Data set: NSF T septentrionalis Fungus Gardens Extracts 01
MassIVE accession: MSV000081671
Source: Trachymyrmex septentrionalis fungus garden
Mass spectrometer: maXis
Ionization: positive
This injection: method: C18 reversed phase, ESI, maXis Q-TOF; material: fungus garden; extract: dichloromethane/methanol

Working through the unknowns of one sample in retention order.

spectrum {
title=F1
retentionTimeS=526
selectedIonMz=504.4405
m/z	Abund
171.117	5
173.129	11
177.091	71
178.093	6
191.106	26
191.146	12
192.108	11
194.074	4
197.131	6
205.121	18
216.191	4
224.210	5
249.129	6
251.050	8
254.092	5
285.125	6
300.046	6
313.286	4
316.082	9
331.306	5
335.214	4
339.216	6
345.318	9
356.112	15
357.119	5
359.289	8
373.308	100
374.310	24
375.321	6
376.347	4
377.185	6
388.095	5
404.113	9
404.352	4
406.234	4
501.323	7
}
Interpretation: Best ion formula, uncertain: C32H58NO3+.
Peak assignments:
404.352 = C26H46NO2+
373.308 = C25H41O2+
191.106 = C12H15O2+
177.091 = C11H13O2+
171.117 = C13H15+

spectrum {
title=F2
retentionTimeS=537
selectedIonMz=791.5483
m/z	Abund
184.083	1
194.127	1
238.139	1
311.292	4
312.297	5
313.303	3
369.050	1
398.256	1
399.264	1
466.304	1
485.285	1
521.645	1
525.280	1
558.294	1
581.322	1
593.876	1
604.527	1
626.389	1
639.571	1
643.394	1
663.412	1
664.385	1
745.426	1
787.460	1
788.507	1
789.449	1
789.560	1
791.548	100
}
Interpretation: The ion is C40H80NaO13+. This ion alone may not settle the call.

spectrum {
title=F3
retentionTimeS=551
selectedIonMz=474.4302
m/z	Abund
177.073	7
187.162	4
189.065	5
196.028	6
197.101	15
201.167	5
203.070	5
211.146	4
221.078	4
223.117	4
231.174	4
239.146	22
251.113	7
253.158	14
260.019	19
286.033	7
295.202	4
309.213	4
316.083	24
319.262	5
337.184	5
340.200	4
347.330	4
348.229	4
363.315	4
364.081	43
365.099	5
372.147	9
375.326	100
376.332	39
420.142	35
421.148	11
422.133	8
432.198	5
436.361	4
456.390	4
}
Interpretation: Best ion formula, uncertain: C31H56NO2+. Much of the strong signal is not assigned to this ion.

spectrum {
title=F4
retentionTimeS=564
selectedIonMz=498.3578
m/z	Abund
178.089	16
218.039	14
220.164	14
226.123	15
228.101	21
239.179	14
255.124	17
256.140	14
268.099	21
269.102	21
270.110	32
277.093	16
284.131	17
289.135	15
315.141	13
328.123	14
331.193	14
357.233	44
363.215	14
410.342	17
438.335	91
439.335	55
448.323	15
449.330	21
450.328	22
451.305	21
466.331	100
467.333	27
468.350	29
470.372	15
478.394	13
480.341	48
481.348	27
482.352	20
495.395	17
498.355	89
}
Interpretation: Ion C31H48NO4+, likely [M+H]+ of C31H47NO4; structure open.

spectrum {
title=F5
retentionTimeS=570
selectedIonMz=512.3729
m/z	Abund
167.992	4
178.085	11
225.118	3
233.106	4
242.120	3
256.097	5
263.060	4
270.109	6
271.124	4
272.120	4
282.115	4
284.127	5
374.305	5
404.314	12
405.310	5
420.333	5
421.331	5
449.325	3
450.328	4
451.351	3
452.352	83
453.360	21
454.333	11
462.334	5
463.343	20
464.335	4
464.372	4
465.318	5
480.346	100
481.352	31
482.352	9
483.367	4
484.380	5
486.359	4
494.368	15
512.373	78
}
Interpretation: Best ion formula, uncertain: C32H50NO4+.
Peak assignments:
512.373 = precursor
484.380 = C31H50NO3+ loss of CO
480.346 = C31H46NO3+ loss of CH4O
463.343 = C31H45NO2+•
454.333 = C29H44NO3+ loss of C3H6O
453.360 = C30H47NO2+•
452.352 = C30H46NO2+ loss of C2H4O2
421.331 = C26H45O4+ loss of C6H5N
404.314 = C25H42NO3+
374.305 = C24H40NO2+
284.127 = C17H18NO3+
256.097 = C15H14NO3+
178.085 = C10H12NO2+

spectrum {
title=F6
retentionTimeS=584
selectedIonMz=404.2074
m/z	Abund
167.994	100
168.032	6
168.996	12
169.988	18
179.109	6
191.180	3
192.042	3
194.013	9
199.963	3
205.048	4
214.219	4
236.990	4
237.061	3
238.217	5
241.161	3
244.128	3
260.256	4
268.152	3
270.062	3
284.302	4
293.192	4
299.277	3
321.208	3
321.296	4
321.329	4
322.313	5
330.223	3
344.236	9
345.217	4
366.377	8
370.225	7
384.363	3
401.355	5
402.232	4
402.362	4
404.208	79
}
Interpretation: Best ion formula, uncertain: C23H34NOS2+.
Peak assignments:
404.208 = precursor
238.217 = C15H28NO+
167.994 = C7H6NS2+

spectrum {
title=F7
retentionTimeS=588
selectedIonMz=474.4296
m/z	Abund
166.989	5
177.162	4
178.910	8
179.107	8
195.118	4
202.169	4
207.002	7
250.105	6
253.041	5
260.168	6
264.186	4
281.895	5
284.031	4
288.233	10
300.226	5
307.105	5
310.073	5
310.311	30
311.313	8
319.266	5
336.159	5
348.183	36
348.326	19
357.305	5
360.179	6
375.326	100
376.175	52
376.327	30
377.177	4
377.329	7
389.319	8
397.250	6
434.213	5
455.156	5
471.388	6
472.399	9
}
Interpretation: Best ion formula, uncertain: C31H56NO2+.
Peak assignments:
375.326 = C25H43O2+ loss of C6H13N
348.326 = C23H42NO+
310.311 = C20H40NO+
288.233 = C19H30NO+
179.107 = C11H15O2+

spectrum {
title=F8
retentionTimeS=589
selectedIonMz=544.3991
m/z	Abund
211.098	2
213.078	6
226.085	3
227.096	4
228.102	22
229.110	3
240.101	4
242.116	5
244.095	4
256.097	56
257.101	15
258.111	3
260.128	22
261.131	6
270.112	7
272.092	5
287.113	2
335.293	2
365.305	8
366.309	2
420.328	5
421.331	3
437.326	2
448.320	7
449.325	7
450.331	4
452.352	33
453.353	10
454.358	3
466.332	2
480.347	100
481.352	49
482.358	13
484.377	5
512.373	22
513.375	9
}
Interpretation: Best ion formula, uncertain: C33H54NO5+.
Peak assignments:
512.373 = C32H50NO4+ loss of CH4O
484.377 = C31H50NO3+ loss of C2H4O2
480.347 = C31H46NO3+ loss of C2H8O2
452.352 = C30H46NO2+ loss of C3H8O3
449.325 = C27H45O5+ loss of C6H9N
448.320 = C30H42NO2+ loss of C3H12O3
365.305 = C23H41O3+
272.092 = C15H14NO4+
270.112 = C16H16NO3+
260.128 = C15H18NO3+
256.097 = C15H14NO3+
242.116 = C15H16NO2+
228.102 = C14H14NO2+

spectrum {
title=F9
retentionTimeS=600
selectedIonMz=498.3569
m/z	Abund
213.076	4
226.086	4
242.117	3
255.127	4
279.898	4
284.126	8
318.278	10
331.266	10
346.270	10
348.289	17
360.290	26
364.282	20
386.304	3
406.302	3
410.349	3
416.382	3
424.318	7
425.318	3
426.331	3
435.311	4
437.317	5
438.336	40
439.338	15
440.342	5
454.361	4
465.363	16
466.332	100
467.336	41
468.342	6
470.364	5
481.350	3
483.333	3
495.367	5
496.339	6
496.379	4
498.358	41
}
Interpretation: Ion C31H48NO4+, likely [M+H]+ of C31H47NO4; structure open.
Chance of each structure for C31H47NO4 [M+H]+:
COC(=O)C1(C)C(=NO)CCC2(C)C1CCC1(C)C2C(=O)C=C2C3C(C)C(C)CCC3(C)CCC21C 0.20
CON=C1CCC2(C)C(CCC3(C)C2C(=O)C=C2C4CC(C)(C(=O)O)CCC4(C)CCC23C)C1(C)C 0.18
COC(=O)C1(C)CCC2(C)CCC3(C)C(=CC(=O)C4C5(C)CCC(=O)NC(C)(C)C5CCC43C)C2C1 0.11
none of these 0.51
Peak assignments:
498.358 = precursor
470.364 = C30H48NO3+ loss of CO
466.332 = C30H44NO3+ loss of CH4O
438.336 = C29H44NO2+ loss of C2H4O2
360.290 = C23H38NO2+
348.289 = C22H38NO2+
318.278 = C21H36NO+
226.086 = C14H12NO2+

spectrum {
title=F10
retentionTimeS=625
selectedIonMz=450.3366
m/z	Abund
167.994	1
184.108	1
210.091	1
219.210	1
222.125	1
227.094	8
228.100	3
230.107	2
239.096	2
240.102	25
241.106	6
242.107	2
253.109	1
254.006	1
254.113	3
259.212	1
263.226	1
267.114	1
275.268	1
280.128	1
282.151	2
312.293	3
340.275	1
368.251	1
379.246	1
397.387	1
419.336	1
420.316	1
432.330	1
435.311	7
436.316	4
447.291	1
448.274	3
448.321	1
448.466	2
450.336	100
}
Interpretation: Formula candidates: C30H44NO2+ (40% of fragment height).

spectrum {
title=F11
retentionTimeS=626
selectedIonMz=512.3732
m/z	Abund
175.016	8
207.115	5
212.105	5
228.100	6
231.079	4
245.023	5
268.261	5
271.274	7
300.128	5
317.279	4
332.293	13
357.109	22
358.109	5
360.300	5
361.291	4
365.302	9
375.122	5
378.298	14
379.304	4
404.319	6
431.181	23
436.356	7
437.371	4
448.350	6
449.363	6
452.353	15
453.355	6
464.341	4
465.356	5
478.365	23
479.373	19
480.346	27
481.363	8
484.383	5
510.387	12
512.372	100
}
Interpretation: Mass differences fit CH4O to 480.346, C2H4O2 to 452.353.

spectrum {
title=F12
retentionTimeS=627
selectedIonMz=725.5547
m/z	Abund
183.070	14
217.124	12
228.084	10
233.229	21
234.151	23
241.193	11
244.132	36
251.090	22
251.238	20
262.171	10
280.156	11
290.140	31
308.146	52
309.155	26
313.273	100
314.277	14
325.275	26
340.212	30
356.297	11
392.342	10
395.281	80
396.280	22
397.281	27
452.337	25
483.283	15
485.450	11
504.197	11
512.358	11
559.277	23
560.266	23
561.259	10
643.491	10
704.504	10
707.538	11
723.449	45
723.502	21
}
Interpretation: Formula candidates: C39H79N2NaO6P+ (73% of fragment height).

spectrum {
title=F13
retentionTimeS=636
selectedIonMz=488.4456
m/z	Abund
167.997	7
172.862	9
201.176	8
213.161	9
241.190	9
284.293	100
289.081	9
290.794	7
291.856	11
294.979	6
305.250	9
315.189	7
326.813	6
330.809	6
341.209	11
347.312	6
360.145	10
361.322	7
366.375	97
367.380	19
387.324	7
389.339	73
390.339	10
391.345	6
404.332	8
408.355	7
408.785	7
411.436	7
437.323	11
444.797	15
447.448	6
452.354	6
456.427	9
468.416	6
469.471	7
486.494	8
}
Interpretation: Best ion formula, uncertain: C32H58NO2+.

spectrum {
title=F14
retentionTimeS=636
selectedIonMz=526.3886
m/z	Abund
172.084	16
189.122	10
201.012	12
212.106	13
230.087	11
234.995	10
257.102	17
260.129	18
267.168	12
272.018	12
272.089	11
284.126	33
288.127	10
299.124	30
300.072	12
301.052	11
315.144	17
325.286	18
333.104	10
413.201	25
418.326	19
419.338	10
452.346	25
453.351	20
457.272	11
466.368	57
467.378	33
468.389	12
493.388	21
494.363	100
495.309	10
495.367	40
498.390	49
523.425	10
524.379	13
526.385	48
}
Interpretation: Best ion formula, uncertain: C33H52NO4+.

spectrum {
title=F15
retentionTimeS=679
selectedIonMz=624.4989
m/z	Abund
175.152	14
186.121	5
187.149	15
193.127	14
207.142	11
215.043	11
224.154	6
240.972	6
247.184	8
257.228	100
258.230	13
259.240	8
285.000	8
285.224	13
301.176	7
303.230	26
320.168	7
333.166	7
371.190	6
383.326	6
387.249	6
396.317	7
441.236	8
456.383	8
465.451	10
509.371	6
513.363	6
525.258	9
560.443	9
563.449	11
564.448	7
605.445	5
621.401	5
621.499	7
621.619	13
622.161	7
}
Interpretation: Best ion formula, uncertain: C40H66NO4+. A better scan would help confirm this.

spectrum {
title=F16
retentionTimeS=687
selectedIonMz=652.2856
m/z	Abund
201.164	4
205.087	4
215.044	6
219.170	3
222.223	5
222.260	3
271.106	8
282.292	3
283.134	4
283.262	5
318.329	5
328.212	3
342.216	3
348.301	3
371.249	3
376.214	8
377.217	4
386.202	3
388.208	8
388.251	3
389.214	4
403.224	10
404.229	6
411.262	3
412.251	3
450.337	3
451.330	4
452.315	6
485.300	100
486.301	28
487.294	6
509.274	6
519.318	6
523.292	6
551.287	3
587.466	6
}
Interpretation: Formula candidates: C30H48NNaO11P+ (88% of fragment height).
